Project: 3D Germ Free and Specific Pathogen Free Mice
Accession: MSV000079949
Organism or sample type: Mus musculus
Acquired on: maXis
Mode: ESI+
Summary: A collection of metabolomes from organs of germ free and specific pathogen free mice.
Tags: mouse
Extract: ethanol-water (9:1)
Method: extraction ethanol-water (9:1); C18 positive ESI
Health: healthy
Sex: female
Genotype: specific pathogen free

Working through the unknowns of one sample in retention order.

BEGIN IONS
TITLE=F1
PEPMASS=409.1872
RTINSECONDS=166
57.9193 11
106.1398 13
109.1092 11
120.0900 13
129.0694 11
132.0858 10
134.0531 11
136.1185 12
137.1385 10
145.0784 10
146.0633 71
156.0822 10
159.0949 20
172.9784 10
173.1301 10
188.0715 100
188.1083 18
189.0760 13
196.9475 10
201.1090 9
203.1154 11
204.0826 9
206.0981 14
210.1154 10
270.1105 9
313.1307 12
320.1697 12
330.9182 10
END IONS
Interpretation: Best ion formula, uncertain: C22H25N4O4+. This scan alone may not settle the call.

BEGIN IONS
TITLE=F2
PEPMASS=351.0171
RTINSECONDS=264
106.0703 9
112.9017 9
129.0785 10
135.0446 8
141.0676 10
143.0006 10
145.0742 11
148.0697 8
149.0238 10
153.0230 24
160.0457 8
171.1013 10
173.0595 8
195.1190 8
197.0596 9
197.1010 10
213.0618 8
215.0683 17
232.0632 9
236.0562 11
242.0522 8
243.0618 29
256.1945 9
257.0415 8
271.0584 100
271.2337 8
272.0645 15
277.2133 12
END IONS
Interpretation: Best ion formula, uncertain: C15H11O8S+. This scan alone may not settle the call.

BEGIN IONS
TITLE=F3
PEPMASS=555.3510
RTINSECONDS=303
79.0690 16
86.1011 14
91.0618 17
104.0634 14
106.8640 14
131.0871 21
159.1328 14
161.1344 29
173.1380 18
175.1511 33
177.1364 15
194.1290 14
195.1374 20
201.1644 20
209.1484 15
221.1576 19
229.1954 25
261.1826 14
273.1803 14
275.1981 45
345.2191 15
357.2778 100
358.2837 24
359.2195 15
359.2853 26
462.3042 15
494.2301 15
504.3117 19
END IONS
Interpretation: Best ion formula, uncertain: C26H47N6O7+. This spectrum alone may not be enough to confirm it.

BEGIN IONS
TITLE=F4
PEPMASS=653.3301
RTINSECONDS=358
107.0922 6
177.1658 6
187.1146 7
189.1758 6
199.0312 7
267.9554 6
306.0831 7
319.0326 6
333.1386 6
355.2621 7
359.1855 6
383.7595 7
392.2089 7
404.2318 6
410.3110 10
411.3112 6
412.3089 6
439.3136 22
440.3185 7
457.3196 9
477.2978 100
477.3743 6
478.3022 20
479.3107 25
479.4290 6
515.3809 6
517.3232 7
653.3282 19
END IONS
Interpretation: Best ion formula, uncertain: C35H50NaO10+. This scan alone may not settle the call. (p = 0.73).
Annotated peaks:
  653.3282 = C35H50NaO10+ precursor
  479.3107 = C29H44NaO4+
  477.2978 = C29H42NaO4+
  411.3112 = C24H43O5+
  359.1855 = C21H27O5+

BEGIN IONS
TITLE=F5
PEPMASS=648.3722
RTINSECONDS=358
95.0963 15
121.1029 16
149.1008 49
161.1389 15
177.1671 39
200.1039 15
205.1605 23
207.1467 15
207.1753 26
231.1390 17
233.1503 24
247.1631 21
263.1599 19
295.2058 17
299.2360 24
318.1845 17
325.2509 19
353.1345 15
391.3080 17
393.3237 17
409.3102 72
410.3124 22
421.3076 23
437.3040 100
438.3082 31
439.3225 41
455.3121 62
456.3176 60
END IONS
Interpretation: Best ion formula, uncertain: C35H54NO10+. (p = 0.80).
Annotated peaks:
  456.3176 = C21H46NO9+
  439.3225 = C29H43O3+
  437.3040 = C29H41O3+
  421.3076 = C29H41O2+
  409.3102 = C28H41O2+
  393.3237 = C24H43NO3+•
  391.3080 = C24H41NO3+•
  353.1345 = C28H17+
  325.2509 = C23H33O+
  318.1845 = C22H24NO+
  299.2360 = C21H31O+
  295.2058 = C21H27O+
  231.1390 = C15H19O2+
  207.1753 = C14H23O+

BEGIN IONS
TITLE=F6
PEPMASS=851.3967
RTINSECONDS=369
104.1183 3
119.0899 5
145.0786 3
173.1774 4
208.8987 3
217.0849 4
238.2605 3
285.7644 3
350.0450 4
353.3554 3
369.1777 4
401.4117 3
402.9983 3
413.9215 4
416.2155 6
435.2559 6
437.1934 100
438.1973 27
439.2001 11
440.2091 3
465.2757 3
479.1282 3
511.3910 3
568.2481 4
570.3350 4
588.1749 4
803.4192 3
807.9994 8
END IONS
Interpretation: Best ion formula, uncertain: C48H60NaO12+. This scan alone may not settle the call. (p = 0.71).
Annotated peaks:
  435.2559 = C19H40NaO9+

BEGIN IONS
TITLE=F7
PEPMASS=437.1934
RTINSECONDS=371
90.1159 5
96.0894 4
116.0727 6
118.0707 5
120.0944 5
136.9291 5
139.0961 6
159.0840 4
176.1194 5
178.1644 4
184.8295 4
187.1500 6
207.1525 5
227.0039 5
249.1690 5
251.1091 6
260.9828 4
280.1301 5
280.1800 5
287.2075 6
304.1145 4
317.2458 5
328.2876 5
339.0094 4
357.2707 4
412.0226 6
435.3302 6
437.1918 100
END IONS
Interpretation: Best ion formula, uncertain: C24H30NaO6+. This scan alone may not settle the call.

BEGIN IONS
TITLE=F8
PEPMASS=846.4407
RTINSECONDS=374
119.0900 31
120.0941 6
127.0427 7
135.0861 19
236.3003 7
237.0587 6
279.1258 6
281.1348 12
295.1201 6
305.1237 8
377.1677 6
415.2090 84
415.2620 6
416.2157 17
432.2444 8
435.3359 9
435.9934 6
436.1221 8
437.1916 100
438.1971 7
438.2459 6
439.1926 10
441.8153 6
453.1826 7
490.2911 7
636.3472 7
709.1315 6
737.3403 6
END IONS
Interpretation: Best ion formula, uncertain: C48H64NO12+. This ion alone may not settle the call. (p = 0.75).
Annotated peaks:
  453.1826 = C33H25O2+
  437.1916 = C33H25O+
  436.1221 = C20H22NO10+
  432.2444 = C17H38NO11+
  416.2157 = C31H28O+•
  415.2620 = C29H35O2+
  415.2090 = C24H31O6+
  305.1237 = C13H21O8+
